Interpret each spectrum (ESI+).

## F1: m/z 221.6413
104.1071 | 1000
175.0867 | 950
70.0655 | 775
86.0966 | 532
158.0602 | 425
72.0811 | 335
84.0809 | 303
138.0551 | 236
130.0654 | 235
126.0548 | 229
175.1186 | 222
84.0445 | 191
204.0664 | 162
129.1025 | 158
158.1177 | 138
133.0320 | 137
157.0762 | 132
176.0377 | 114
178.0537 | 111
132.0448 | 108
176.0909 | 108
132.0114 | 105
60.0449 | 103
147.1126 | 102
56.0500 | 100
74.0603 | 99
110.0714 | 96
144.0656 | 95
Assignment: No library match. No formula scored well. RT = 28 s

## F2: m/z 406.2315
70.0655 | 1000 C4H8N+
86.0966 | 856 C5H12N+
72.0811 | 774 C4H10N+
84.0445 | 759 C4H6NO+
129.1024 | 728 C6H13N2O+
84.0811 | 690 C5H10N+
102.0553 | 414 C4H8NO2+
130.0499 | 405 C5H8NO3+
110.0712 | 342 C5H8N3+
147.0764 | 276 C5H11N2O3+
148.0606 | 273 C5H10NO4+
201.1233 | 229 C9H17N2O3+
74.0603 | 225 C3H8NO+
120.0813 | 100 C8H10N+
88.0397 | 97 C3H6NO2+
101.0708 | 87 C4H9N2O+
130.0868 | 77 C6H12NO2+
60.0449 | 77 C2H6NO+
115.0871 | 68 C5H11N2O+
55.0548 | 68 C4H7+
126.0550 | 66 C6H8NO2+
136.0758 | 65 C8H10NO+
180.0880 | 59 C7H10N5O+
209.1404 | 57 C10H17N4O+
104.0529 | 56
56.0500 | 54 C3H6N+
130.0967 | 51 C5H12N3O+
136.9974 | 50
Assignment: Ion formula probably C16H32N5O7+. This ion alone may not settle the call. (p = 0.67). RT = 43 s

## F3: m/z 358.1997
70.0655 | 1000 C4H8N+
245.1133 | 733 C10H17N2O5+
86.0966 | 417 C5H12N+
129.1023 | 191 C6H13N2O+
72.0811 | 189 C4H10N+
84.0810 | 154 C5H10N+
116.0705 | 114 C5H10NO2+
358.1995 | 110 precursor
84.0447 | 107 C4H6NO+
102.0550 | 103 C4H8NO2+
183.1500 | 98 C10H19N2O+
211.1444 | 78 C11H19N2O2+
110.0713 | 73 C5H8N3+
74.0603 | 35
147.1132 | 30
Assignment: Tentatively Ile-Pro-Glu, CCC(C)C(N)C(=O)N1CCCC1C(=O)NC(CCC(=O)O)C(=O)O or a related isomer (C16H27N3O6, [M+H]+). (p = 0.52). RT = 45 s.
Ranked candidates for C16H27N3O6 [M+H]+: 13% Ile-Pro-Glu, CCC(C)C(N)C(=O)N1CCCC1C(=O)NC(CCC(=O)O)C(=O)O; 10% Leu-Pro-Glu, CC(C)CC(N)C(=O)N1CCCC1C(=O)NC(CCC(=O)O)C(=O)O; 77% not listed

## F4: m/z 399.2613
70.0655 | 1000 C4H8N+
399.2606 | 327 precursor
72.0811 | 251 C4H10N+
129.1026 | 226 C6H13N2O+
86.0965 | 213 C5H12N+
84.0812 | 190 C5H10N+
151.0870 | 185 C8H11N2O+
195.1134 | 177 C10H15N2O2+
340.1873 | 157 C16H26N3O5+ loss of C3H9N
223.1085 | 146 C11H15N2O3+
215.1402 | 91 C10H19N2O3+
173.1286 | 82 C8H17N2O2+
84.0447 | 77 C4H6NO+
60.0814 | 53 C3H10N+
136.0758 | 50 C8H10NO+
296.1613 | 49 C14H22N3O4+
101.0601 | 46 C5H9O2+
129.0545 | 45 C6H9O3+
352.7549 | 44
71.0860 | 44 C5H11+
116.0706 | 42 C5H10NO2+
100.9172 | 42
87.0556 | 41 C3H7N2O+
201.2579 | 40
88.0388 | 40 C3H6NO2+
331.8054 | 39
137.9733 | 36
126.0551 | 35
Assignment: C19H35N4O5+; most likely C19H34N4O5 as [M+H]+. No structure assigned. Class: Polypeptides. A better scan would help confirm this. (p = 0.82). RT = 83 s.
Ranked candidates for C19H34N4O5 [M+H]+: 5% CC(C)CC(N)C(=O)NC(C(=O)N1CCCC1C(=O)NC(C)C(=O)O)C(C)C (in silico); 4% CCC(C)C(N)C(=O)NC(C(=O)N1CCCC1C(=O)NC(C)C(=O)O)C(C)C (in silico); 3% CCC(C)C(NC(=O)C(N)C(C)C)C(=O)N1CCCC1C(=O)NC(C)C(=O)O (in silico); 88% not listed

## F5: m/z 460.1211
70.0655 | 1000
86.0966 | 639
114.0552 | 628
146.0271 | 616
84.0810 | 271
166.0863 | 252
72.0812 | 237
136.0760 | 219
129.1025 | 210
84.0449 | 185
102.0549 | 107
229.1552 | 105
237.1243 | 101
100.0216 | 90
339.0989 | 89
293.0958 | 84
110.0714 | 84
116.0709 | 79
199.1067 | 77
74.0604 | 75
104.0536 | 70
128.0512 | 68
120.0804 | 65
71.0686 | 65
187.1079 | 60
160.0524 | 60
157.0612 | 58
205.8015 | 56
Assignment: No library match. Candidate ion formulas, none certain: C18H26N3O7S2+ (score 0.33, explains 94%). By mass alone: 157.0612 C6H9N2O3+, 136.0760 C8H10NO+, 129.1025 C6H13N2O+, 120.0804 C8H10N+, 116.0709 C5H10NO2+, 114.0552 C5H8NO2+, 110.0714 C5H8N3+, 102.0549 C4H8NO2+, 86.0966 C5H12N+, 84.0810 C5H10N+, 84.0449 C4H6NO+, 74.0604 C3H8NO+, 72.0812 C4H10N+, 70.0655 C4H8N+. RT = 109 s

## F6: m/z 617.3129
86.0965 | 1000 C5H12N+
70.0655 | 641 C4H8N+
72.0811 | 195 C4H10N+
129.1023 | 142 C6H13N2O+
84.0809 | 142 C5H10N+
344.1461 | 120 C14H22N3O7+
84.0444 | 99 C4H6NO+
110.0714 | 97 C5H8N3+
120.0809 | 96 C8H10N+
136.0760 | 92 C8H10NO+
102.0551 | 85 C4H8NO2+
143.0816 | 84 C6H11N2O2+
415.1840 | 70
201.1234 | 68 C9H17N2O3+
231.0617 | 49
74.0607 | 49 C3H8NO+
115.0872 | 48 C5H11N2O+
183.1501 | 43 C10H19N2O+
116.0712 | 43 C5H10NO2+
87.1002 | 42
132.1026 | 40 C6H14NO2+
185.0569 | 40
185.1289 | 39
155.0824 | 38
101.0716 | 37
88.0397 | 37
98.0604 | 36
169.0977 | 34
Assignment: Ion formula probably C26H45N6O11+. This spectrum alone may not be enough to confirm it. (p = 0.81). RT = 174 s

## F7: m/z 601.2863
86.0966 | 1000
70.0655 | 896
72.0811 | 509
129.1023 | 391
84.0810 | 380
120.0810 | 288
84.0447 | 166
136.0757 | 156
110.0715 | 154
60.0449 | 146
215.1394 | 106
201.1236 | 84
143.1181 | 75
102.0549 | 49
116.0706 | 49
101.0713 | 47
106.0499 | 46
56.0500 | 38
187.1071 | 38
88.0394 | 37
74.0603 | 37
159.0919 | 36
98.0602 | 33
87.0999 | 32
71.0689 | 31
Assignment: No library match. No formula scored well. By mass alone: 143.1181 C7H15N2O+, 136.0757 C8H10NO+, 129.1023 C6H13N2O+, 120.0810 C8H10N+, 110.0715 C5H8N3+, 86.0966 C5H12N+, 84.0810 C5H10N+, 84.0447 C4H6NO+, 72.0811 C4H10N+, 70.0655 C4H8N+, 60.0449 C2H6NO+. RT = 204 s

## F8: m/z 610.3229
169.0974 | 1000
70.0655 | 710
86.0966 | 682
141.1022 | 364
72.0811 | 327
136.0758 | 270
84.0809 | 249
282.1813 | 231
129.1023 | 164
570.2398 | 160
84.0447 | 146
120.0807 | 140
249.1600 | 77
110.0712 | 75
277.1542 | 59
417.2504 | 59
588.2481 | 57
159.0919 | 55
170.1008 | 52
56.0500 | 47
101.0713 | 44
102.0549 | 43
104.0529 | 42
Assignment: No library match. No formula scored well. By mass alone: 169.0974 C8H13N2O2+, 159.0919 C10H11N2+, 136.0758 C8H10NO+, 129.1023 C6H13N2O+, 120.0807 C8H10N+, 110.0712 C5H8N3+, 86.0966 C5H12N+, 84.0809 C5H10N+, 84.0447 C4H6NO+, 72.0811 C4H10N+, 70.0655 C4H8N+. RT = 205 s

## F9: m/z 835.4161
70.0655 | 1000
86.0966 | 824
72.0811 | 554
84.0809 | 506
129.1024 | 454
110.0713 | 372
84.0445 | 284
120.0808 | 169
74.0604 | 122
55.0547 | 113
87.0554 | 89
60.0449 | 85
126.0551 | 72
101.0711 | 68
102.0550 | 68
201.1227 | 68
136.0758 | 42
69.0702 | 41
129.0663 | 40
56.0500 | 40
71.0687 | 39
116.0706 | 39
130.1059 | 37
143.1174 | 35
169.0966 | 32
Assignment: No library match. No formula scored well. By mass alone: 129.1024 C6H13N2O+, 126.0551 C6H8NO2+, 120.0808 C8H10N+, 110.0713 C5H8N3+, 102.0550 C4H8NO2+, 101.0711 C4H9N2O+, 87.0554 C3H7N2O+, 86.0966 C5H12N+, 84.0809 C5H10N+, 84.0445 C4H6NO+, 74.0604 C3H8NO+, 72.0811 C4H10N+, 70.0655 C4H8N+, 60.0449 C2H6NO+, 55.0547 C4H7+. RT = 211 s

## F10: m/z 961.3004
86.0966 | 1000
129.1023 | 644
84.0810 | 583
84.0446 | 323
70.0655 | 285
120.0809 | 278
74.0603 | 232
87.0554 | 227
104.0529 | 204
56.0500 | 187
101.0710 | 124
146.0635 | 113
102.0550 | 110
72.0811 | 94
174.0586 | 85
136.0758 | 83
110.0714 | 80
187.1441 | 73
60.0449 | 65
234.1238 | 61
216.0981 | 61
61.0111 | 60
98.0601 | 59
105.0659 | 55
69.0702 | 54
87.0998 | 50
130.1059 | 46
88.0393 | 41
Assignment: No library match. No formula scored well. By mass alone: 136.0758 C8H10NO+, 129.1023 C6H13N2O+, 120.0809 C8H10N+, 110.0714 C5H8N3+, 105.0659 C3H9N2O2+, 102.0550 C4H8NO2+, 101.0710 C4H9N2O+, 98.0601 C5H8NO+, 87.0554 C3H7N2O+, 86.0966 C5H12N+, 84.0810 C5H10N+, 84.0446 C4H6NO+, 74.0603 C3H8NO+, 72.0811 C4H10N+, 70.0655 C4H8N+, 69.0702 C5H9+, 60.0449 C2H6NO+, 56.0500 C3H6N+. RT = 242 s

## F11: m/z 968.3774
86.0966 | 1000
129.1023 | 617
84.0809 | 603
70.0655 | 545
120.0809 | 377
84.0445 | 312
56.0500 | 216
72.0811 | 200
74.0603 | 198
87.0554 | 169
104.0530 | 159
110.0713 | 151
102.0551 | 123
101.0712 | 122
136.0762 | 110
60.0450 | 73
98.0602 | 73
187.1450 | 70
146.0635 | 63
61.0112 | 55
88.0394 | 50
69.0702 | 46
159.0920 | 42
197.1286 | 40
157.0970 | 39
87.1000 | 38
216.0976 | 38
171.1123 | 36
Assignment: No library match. No formula scored well. By mass alone: 136.0762 C8H10NO+, 129.1023 C6H13N2O+, 120.0809 C8H10N+, 110.0713 C5H8N3+, 102.0551 C4H8NO2+, 101.0712 C4H9N2O+, 98.0602 C5H8NO+, 87.0554 C3H7N2O+, 86.0966 C5H12N+, 84.0809 C5H10N+, 84.0445 C4H6NO+, 74.0603 C3H8NO+, 72.0811 C4H10N+, 70.0655 C4H8N+, 60.0450 C2H6NO+, 56.0500 C3H6N+. RT = 242 s

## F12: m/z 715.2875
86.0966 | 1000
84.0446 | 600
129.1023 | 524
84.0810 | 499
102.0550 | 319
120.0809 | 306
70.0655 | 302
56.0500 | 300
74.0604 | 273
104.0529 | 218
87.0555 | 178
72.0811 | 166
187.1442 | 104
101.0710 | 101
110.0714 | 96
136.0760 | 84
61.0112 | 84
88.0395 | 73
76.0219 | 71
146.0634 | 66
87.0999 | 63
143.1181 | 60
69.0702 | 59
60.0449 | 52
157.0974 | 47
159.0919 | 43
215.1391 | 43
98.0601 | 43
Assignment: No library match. No formula scored well. By mass alone: 143.1181 C7H15N2O+, 136.0760 C8H10NO+, 129.1023 C6H13N2O+, 120.0809 C8H10N+, 110.0714 C5H8N3+, 102.0550 C4H8NO2+, 101.0710 C4H9N2O+, 88.0395 C3H6NO2+, 87.0555 C3H7N2O+, 86.0966 C5H12N+, 84.0810 C5H10N+, 84.0446 C4H6NO+, 74.0604 C3H8NO+, 72.0811 C4H10N+, 70.0655 C4H8N+, 69.0702 C5H9+, 60.0449 C2H6NO+, 56.0500 C3H6N+. RT = 243 s

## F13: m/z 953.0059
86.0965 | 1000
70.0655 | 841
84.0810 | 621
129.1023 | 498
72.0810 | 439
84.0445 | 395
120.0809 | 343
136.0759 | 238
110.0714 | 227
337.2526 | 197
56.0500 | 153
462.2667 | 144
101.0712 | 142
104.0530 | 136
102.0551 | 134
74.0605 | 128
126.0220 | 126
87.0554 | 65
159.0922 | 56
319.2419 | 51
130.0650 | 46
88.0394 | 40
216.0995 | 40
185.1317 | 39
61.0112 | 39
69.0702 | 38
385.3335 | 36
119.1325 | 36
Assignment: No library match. No formula scored well. By mass alone: 159.0922 C10H11N2+, 136.0759 C8H10NO+, 129.1023 C6H13N2O+, 120.0809 C8H10N+, 110.0714 C5H8N3+, 102.0551 C4H8NO2+, 101.0712 C4H9N2O+, 87.0554 C3H7N2O+, 86.0965 C5H12N+, 84.0810 C5H10N+, 84.0445 C4H6NO+, 74.0605 C3H8NO+, 72.0810 C4H10N+, 70.0655 C4H8N+, 56.0500 C3H6N+. RT = 244 s

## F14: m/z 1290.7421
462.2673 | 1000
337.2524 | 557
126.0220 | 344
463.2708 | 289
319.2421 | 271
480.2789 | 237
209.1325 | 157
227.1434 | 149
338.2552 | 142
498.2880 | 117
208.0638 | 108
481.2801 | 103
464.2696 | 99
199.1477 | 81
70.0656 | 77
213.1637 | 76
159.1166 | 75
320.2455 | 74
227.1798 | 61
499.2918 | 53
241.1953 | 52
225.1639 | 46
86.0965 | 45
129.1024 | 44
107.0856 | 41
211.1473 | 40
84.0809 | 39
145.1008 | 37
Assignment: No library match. No formula scored well. By mass alone: 159.1166 C12H15+, 70.0656 C4H8N+. RT = 248 s

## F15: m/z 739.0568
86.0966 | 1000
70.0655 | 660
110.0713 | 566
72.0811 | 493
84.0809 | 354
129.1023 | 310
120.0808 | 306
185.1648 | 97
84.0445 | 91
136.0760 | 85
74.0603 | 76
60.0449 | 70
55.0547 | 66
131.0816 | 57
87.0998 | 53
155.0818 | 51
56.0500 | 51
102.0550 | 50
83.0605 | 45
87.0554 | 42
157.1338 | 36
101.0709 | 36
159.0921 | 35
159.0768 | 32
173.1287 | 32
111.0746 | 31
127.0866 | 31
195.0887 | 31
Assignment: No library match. No formula scored well. By mass alone: 155.0818 C7H11N2O2+, 136.0760 C8H10NO+, 131.0816 C5H11N2O2+, 129.1023 C6H13N2O+, 120.0808 C8H10N+, 110.0713 C5H8N3+, 86.0966 C5H12N+, 84.0809 C5H10N+, 84.0445 C4H6NO+, 74.0603 C3H8NO+, 72.0811 C4H10N+, 70.0655 C4H8N+, 60.0449 C2H6NO+, 56.0500 C3H6N+, 55.0547 C4H7+. RT = 263 s

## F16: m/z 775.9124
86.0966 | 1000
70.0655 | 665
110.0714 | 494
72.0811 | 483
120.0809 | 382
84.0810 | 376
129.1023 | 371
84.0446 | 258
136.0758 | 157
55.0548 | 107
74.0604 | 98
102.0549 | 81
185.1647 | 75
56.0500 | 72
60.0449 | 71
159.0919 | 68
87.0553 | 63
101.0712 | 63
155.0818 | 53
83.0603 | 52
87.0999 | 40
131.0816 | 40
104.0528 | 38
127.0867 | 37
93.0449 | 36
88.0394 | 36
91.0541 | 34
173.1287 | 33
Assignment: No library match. No formula scored well. By mass alone: 159.0919 C10H11N2+, 155.0818 C7H11N2O2+, 136.0758 C8H10NO+, 129.1023 C6H13N2O+, 120.0809 C8H10N+, 110.0714 C5H8N3+, 102.0549 C4H8NO2+, 101.0712 C4H9N2O+, 87.0553 C3H7N2O+, 86.0966 C5H12N+, 84.0810 C5H10N+, 84.0446 C4H6NO+, 83.0603 C4H7N2+, 74.0604 C3H8NO+, 72.0811 C4H10N+, 70.0655 C4H8N+, 60.0449 C2H6NO+, 56.0500 C3H6N+, 55.0548 C4H7+. RT = 265 s

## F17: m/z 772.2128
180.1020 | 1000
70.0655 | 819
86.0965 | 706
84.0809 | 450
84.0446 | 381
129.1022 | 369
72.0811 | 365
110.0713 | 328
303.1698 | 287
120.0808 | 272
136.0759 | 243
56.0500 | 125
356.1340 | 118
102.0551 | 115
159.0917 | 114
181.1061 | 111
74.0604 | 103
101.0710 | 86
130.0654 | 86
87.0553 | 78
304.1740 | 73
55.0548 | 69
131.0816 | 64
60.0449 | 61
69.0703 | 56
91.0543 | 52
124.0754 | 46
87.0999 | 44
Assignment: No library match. No formula scored well. By mass alone: 159.0917 C10H11N2+, 136.0759 C8H10NO+, 131.0816 C5H11N2O2+, 130.0654 C9H8N+, 129.1022 C6H13N2O+, 120.0808 C8H10N+, 110.0713 C5H8N3+, 102.0551 C4H8NO2+, 101.0710 C4H9N2O+, 91.0543 C7H7+, 87.0553 C3H7N2O+, 86.0965 C5H12N+, 84.0809 C5H10N+, 84.0446 C4H6NO+, 74.0604 C3H8NO+, 72.0811 C4H10N+, 70.0655 C4H8N+, 69.0703 C5H9+, 60.0449 C2H6NO+, 56.0500 C3H6N+, 55.0548 C4H7+. RT = 266 s

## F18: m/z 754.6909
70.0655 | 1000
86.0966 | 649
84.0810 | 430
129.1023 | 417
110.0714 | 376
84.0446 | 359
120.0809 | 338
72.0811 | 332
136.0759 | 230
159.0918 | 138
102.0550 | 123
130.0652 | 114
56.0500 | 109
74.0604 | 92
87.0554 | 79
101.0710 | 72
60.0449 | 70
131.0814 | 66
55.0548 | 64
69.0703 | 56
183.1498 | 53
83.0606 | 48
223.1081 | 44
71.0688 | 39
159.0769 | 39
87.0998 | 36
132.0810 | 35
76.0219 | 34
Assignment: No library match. No formula scored well. By mass alone: 159.0918 C10H11N2+, 136.0759 C8H10NO+, 131.0814 C5H11N2O2+, 130.0652 C9H8N+, 129.1023 C6H13N2O+, 120.0809 C8H10N+, 110.0714 C5H8N3+, 102.0550 C4H8NO2+, 101.0710 C4H9N2O+, 87.0554 C3H7N2O+, 86.0966 C5H12N+, 84.0810 C5H10N+, 84.0446 C4H6NO+, 74.0604 C3H8NO+, 72.0811 C4H10N+, 70.0655 C4H8N+, 69.0703 C5H9+, 60.0449 C2H6NO+, 56.0500 C3H6N+, 55.0548 C4H7+. RT = 268 s

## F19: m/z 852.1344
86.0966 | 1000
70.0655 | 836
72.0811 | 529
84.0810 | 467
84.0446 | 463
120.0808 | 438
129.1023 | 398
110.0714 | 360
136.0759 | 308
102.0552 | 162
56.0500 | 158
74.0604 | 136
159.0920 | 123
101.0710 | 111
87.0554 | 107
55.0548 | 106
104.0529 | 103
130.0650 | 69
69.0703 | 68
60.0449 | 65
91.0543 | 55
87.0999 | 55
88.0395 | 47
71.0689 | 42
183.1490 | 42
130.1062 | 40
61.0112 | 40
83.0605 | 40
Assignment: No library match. No formula scored well. By mass alone: 159.0920 C10H11N2+, 136.0759 C8H10NO+, 130.0650 C9H8N+, 129.1023 C6H13N2O+, 120.0808 C8H10N+, 110.0714 C5H8N3+, 102.0552 C4H8NO2+, 101.0710 C4H9N2O+, 91.0543 C7H7+, 87.0554 C3H7N2O+, 86.0966 C5H12N+, 84.0810 C5H10N+, 84.0446 C4H6NO+, 74.0604 C3H8NO+, 72.0811 C4H10N+, 70.0655 C4H8N+, 69.0703 C5H9+, 60.0449 C2H6NO+, 56.0500 C3H6N+, 55.0548 C4H7+. RT = 269 s
